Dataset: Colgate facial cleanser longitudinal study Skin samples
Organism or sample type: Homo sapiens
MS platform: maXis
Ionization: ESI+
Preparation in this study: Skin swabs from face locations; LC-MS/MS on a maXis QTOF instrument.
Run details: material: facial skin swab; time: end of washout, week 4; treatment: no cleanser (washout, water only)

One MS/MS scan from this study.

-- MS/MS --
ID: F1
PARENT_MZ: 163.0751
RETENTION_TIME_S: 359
163.0748 = 100.0 precursor
131.0378 = 3.6
105.0329 = 25.9 C7H5O+
Annotation: Best ion formula, uncertain: C10H11O2+.
Chance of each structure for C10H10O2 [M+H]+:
  Benzoylacetone, CC(=O)CC(=O)c1ccccc1: 0.09
  Allyl benzoate, C=CCOC(=O)c1ccccc1: 0.09
  something else: 0.82
